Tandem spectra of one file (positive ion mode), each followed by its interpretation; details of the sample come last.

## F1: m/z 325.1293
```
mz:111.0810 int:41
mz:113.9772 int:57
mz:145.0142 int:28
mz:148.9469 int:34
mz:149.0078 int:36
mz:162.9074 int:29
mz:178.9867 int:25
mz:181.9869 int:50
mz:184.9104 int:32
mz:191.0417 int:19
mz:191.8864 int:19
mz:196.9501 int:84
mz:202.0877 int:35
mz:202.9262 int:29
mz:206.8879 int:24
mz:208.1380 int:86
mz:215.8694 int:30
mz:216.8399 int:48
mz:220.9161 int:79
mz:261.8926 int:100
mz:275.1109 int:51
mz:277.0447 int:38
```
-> Fragments with one fitting formula: 145.0142 C5H5O5+, 111.0810 C7H11O+. It comes off at 30.3 min.

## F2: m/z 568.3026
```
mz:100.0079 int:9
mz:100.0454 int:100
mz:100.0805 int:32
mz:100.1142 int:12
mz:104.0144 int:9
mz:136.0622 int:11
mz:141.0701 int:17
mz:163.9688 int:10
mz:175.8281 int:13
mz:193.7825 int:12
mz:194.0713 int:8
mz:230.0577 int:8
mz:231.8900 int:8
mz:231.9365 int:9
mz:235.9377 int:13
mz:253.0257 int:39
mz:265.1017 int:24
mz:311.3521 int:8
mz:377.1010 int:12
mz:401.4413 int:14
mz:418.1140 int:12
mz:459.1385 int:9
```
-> Fragments with one fitting formula: 141.0701 C11H9+, 136.0622 C5H6N5+. It comes off at 30.6 min.

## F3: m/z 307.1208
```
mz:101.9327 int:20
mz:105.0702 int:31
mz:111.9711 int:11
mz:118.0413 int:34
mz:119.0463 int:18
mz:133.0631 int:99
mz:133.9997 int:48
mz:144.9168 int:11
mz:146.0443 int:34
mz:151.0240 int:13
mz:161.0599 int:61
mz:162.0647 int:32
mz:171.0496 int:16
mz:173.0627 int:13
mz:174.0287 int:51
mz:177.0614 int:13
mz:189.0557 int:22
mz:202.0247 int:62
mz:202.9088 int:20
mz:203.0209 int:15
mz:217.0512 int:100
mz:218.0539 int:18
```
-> Fragments with one fitting formula: 105.0702 C8H9+. It comes off at 32.2 min.

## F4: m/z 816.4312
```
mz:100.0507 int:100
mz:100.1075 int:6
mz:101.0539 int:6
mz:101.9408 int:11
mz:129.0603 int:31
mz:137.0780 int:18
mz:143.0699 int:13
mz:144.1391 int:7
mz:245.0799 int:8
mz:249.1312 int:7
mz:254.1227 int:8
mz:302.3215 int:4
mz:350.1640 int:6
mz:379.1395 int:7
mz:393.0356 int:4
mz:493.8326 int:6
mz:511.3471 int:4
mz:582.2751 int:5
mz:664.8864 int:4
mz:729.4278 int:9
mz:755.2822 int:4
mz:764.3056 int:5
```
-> Fragments with one fitting formula: 144.1391 C8H18NO+, 100.0507 C3H6N3O+. It comes off at 32.8 min.

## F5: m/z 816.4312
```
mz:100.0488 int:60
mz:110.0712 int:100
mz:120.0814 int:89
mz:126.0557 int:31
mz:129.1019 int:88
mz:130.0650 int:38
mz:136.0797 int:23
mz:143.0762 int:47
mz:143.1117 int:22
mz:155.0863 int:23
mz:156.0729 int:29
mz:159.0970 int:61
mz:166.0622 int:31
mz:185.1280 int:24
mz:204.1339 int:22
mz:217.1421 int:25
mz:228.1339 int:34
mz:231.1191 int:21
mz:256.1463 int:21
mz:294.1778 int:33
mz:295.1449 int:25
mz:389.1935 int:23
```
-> Fragments with one fitting formula: 155.0863 C12H11+, 126.0557 C6H8NO2+, 120.0814 C8H10N+. Possible markers: 120.0814 (phenylalanine immonium). It comes off at 33.3 min.

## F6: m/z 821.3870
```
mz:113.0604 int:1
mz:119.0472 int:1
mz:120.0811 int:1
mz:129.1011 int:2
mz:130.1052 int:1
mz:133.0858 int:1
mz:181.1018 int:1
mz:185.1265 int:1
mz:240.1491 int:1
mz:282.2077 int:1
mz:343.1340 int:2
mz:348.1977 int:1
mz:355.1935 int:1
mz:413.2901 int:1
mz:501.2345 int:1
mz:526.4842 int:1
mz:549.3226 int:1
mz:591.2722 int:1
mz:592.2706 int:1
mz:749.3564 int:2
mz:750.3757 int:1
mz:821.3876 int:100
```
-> Fragments with one fitting formula: 120.0811 C8H10N+, 113.0604 C6H9O2+. Possible markers: 120.0811 (phenylalanine immonium). It comes off at 33.4 min.

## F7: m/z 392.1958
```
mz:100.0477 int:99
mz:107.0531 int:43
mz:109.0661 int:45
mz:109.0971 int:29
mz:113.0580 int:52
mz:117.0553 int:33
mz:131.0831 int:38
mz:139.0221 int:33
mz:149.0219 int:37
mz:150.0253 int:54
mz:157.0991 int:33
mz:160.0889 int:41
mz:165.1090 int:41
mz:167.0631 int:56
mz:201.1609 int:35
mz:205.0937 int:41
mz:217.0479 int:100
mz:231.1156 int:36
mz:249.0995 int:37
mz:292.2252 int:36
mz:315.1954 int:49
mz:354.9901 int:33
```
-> Fragments with one fitting formula: 117.0553 C5H9O3+. It comes off at 33.5 min.

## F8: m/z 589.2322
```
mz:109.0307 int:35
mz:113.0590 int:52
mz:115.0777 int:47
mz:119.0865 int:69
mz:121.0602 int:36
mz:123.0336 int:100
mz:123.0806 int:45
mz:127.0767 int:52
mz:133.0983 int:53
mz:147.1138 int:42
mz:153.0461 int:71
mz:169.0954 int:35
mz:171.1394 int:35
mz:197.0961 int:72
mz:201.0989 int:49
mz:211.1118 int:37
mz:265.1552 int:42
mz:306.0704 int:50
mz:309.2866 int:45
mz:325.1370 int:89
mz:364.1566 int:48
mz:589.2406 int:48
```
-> Fragments with one fitting formula: 147.1138 C6H15N2O2+, 123.0806 C8H11O+, 119.0865 C9H11+. It comes off at 33.7 min.

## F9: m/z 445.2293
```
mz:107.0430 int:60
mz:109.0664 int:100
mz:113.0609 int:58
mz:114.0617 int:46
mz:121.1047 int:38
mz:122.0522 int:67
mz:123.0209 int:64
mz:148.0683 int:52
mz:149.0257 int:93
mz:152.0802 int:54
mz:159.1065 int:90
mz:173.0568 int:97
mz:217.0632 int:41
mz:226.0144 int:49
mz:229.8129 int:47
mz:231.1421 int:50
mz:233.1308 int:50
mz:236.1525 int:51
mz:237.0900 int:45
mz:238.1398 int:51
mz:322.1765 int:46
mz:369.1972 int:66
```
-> Fragments with one fitting formula: 173.0568 C6H9N2O4+. It comes off at 33.9 min.

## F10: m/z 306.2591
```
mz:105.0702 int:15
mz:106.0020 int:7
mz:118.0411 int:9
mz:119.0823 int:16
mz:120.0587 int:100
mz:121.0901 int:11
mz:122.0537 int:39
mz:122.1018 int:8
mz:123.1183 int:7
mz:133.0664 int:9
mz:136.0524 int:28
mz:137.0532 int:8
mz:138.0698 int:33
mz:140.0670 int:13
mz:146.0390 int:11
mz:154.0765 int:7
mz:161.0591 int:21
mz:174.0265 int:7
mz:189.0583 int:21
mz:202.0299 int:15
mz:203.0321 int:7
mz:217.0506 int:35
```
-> Fragments with one fitting formula: 105.0702 C8H9+. It comes off at 33.9 min.

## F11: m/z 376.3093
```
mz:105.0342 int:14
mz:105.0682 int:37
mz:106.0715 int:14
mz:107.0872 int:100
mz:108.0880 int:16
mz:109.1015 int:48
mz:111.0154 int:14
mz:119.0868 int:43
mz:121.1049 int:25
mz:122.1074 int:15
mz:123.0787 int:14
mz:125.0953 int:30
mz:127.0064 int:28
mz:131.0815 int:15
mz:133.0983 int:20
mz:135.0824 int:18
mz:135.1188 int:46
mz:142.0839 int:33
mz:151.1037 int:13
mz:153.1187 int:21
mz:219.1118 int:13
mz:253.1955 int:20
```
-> Fragments with one fitting formula: 109.1015 C8H13+. It comes off at 34.3 min.

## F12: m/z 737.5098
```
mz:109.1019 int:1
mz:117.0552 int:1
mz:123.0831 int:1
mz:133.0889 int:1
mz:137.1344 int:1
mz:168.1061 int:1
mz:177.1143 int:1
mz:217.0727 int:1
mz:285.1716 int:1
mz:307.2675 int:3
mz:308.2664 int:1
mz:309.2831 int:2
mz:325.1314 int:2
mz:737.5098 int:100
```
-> Fragments with one fitting formula: 117.0552 C5H9O3+, 109.1019 C8H13+. It comes off at 34.4 min.

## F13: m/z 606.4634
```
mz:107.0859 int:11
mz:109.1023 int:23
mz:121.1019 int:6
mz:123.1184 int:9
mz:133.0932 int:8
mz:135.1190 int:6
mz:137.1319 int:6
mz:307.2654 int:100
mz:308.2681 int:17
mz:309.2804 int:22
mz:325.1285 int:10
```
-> Fragments with one fitting formula: 121.1019 C9H13+, 107.0859 C8H11+. It comes off at 34.6 min.

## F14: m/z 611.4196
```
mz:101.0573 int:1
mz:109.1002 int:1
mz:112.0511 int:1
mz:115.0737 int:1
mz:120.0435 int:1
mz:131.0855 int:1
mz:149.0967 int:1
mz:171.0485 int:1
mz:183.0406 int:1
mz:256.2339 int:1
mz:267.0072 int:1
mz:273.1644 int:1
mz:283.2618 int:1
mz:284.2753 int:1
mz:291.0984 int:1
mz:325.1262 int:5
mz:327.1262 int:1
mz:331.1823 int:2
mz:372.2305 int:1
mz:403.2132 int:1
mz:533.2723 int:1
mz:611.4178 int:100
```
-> Fragments with one fitting formula: 149.0967 C10H13O+, 112.0511 C4H6N3O+. It comes off at 34.6 min.

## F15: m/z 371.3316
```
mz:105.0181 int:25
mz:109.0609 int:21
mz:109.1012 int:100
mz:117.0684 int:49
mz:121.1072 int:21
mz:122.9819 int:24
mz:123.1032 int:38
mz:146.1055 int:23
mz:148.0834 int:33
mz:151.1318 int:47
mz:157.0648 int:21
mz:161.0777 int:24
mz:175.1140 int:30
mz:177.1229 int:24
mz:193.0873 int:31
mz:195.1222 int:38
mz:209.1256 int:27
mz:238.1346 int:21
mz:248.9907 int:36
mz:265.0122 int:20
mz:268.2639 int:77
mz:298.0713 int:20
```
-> Fragments with one fitting formula: 109.1012 C8H13+. It comes off at 34.6 min.

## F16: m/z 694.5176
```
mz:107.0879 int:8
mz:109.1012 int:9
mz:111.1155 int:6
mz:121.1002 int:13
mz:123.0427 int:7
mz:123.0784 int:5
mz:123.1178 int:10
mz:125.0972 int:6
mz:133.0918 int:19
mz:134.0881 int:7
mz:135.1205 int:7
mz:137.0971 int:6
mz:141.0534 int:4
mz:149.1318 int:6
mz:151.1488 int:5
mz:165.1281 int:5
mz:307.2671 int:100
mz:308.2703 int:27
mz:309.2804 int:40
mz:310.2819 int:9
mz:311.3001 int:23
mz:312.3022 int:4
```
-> Fragments with one fitting formula: 165.1281 C11H17O+, 137.0971 C9H13O+, 109.1012 C8H13+. It comes off at 34.7 min.

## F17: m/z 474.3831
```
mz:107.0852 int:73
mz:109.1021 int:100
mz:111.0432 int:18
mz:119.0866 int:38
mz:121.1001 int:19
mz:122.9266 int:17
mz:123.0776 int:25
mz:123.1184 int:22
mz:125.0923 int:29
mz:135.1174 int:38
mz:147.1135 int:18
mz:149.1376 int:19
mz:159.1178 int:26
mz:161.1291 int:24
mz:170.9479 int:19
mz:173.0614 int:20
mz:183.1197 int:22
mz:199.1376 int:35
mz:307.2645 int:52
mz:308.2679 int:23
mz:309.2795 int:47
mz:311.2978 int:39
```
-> Fragments with one fitting formula: 161.1291 C7H17N2O2+, 159.1178 C12H15+, 147.1135 C6H15N2O2+, 135.1174 C10H15+, 109.1021 C8H13+. It comes off at 34.9 min.

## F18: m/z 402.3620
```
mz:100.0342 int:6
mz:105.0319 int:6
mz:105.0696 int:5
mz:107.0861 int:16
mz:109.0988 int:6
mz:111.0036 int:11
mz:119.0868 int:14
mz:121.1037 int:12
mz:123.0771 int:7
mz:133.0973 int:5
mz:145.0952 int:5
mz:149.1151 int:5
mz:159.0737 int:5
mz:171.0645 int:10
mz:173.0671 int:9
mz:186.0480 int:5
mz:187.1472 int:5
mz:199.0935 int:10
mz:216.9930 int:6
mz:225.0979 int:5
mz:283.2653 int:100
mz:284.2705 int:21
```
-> Fragments with one fitting formula: 133.0973 C5H13N2O2+, 107.0861 C8H11+. It comes off at 35.1 min.

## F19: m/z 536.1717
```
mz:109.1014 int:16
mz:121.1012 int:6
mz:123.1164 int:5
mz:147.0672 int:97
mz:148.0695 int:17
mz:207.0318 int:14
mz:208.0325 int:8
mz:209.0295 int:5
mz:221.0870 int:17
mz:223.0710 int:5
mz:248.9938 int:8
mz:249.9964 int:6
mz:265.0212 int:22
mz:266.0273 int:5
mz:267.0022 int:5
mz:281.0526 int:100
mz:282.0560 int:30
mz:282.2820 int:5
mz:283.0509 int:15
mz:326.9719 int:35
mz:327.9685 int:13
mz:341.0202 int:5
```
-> Reads as siloxane background ion. It comes off at 35.2 min.

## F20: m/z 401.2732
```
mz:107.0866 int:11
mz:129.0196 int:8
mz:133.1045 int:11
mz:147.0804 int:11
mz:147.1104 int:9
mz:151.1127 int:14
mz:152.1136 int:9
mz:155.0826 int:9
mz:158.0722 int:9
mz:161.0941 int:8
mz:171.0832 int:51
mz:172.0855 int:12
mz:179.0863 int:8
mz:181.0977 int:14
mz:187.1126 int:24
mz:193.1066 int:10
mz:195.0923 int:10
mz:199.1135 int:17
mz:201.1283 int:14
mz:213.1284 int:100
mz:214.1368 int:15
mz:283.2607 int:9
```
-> Fragments with one fitting formula: 158.0722 C9H8N3+, 151.1127 C10H15O+. It comes off at 35.3 min.

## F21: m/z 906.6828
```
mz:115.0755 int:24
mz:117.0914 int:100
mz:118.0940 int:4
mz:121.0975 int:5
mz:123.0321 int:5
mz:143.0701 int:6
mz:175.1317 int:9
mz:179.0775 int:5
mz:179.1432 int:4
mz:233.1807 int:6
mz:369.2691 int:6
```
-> Fragments with one fitting formula: 117.0914 C6H13O2+, 115.0755 C6H11O2+. It comes off at 35.4 min.

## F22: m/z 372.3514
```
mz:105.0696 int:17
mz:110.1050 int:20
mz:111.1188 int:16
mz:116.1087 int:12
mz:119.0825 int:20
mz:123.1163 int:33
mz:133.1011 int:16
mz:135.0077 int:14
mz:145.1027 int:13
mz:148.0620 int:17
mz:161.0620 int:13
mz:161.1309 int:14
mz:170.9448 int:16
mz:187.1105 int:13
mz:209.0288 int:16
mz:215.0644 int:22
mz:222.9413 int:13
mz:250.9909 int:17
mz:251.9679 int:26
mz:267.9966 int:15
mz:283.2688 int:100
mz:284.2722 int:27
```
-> Fragments with one fitting formula: 148.0620 C6H6N5+. It comes off at 35.4 min.

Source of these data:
Listed for the study as a whole: Human, Rat, Mouse, Monkey
Acquired on: 6530 QTOF/MS
Time: 4 h
Material: liver microsomes
Dataset: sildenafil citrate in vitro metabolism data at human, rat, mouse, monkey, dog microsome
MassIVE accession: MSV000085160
